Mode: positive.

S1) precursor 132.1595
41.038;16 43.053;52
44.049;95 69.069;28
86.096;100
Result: No confident formula. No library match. It comes off at 1.3 min.

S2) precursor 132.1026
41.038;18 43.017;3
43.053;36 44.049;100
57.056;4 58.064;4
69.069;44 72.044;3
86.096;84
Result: Neutral losses: CH2O2 to 86.096, C3H9NO2 to 41.038. Tentatively Isoleucine, CCC(C)C(N)C(=O)O or a related isomer (C6H13NO2, [M+H]+). Likely class: Carboxylic acids and derivatives. It comes off at 1.3 min.
Ranked candidates for C6H13NO2 [M+H]+: 66% Isoleucine, CCC(C)C(N)C(=O)O; 16% Leucine, CC(C)CC(N)C(=O)O; 18% something else

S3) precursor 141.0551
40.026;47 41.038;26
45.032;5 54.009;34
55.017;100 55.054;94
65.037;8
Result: Neutral losses: C3H2O3 to 55.054. C7H9O3+; most likely C7H8O3 as [M+H]+. No structure assigned. It comes off at 1.3 min.
Ranked candidates for C7H8O3 [M+H]+: 8% 4-hydroxybut-2-ynyl prop-2-enoate, C=CC(=O)OCC#CCO; 3% 3-prop-2-enoyloxolan-2-one, C=CC(=O)C1CCOC1=O; 89% something else

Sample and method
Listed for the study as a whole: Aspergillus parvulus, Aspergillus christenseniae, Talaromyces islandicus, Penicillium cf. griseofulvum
Acquired on: 6545 Q-TOF LC/MS
Title: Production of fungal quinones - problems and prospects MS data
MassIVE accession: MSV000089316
